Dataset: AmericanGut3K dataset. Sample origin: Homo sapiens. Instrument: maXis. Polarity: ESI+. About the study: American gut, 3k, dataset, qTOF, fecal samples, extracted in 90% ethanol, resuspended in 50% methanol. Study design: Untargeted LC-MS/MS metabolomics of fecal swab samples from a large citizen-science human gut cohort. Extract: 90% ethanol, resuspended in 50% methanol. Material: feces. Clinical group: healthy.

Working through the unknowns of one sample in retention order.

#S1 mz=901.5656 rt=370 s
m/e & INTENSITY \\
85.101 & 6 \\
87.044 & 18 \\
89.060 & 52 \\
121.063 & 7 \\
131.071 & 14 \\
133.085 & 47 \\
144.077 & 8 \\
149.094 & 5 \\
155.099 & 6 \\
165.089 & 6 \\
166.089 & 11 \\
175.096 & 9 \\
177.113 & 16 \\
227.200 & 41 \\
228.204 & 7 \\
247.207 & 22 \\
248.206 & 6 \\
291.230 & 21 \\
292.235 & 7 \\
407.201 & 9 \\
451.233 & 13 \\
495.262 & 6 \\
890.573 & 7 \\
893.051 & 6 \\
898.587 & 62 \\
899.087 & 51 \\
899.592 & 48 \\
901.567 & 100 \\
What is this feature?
By mass alone: 133.085 C6H13O3+, 89.060 C4H9O2+, 87.044 C4H7O2+. Commonly read as 133.085 (polyethylene glycol unit), 89.060 (polyethylene glycol unit), though other structures fit. Formula: undetermined. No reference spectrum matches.

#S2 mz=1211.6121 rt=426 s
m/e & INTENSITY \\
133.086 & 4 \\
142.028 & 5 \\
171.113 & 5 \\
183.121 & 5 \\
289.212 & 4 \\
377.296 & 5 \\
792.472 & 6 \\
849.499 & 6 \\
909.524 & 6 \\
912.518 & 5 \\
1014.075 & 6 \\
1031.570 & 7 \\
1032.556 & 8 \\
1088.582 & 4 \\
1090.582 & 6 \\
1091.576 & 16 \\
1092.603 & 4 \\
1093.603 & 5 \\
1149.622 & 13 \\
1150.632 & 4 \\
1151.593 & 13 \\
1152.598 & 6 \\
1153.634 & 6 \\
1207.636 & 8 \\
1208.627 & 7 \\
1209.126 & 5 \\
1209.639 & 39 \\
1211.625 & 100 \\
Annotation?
By mass alone: 171.113 C8H15N2O2+, 133.086 C6H13O3+. Formula: undetermined. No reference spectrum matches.

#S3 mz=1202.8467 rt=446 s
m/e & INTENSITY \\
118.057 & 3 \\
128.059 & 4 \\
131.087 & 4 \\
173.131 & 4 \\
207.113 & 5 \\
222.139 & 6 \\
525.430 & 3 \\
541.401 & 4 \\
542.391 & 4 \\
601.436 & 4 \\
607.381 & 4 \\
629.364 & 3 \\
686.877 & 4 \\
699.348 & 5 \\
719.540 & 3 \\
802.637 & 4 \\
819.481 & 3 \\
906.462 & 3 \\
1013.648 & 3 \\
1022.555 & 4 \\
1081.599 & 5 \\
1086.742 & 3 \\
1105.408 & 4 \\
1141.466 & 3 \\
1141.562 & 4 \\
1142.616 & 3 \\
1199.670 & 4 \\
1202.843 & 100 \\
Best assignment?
Ion formula probably C62H112N11O12+.

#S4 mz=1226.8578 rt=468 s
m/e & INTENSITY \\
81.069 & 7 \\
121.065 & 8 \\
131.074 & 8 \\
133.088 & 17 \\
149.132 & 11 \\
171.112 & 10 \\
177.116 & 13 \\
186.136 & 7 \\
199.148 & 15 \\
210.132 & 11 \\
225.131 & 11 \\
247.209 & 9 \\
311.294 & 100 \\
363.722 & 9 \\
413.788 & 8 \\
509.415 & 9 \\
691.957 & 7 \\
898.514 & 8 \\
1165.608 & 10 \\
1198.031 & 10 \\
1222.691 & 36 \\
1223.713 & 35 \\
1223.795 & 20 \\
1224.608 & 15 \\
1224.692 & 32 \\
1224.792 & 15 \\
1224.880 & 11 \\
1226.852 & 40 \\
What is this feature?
By mass alone: 149.132 C11H17+, 81.069 C6H9+. Formula: undetermined. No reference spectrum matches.

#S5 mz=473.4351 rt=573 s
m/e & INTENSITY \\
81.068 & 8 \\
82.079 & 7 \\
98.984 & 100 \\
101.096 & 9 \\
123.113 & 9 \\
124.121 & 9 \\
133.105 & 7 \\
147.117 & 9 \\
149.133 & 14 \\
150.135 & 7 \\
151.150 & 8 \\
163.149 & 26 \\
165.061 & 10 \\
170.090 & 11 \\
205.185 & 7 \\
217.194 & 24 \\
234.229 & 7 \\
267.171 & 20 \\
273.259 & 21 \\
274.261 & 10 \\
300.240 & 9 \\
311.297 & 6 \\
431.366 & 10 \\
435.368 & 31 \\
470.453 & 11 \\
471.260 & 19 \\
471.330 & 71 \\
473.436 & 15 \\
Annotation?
By mass alone: 147.117 C11H15+, 101.096 C6H13O+. Formula: undetermined. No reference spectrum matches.
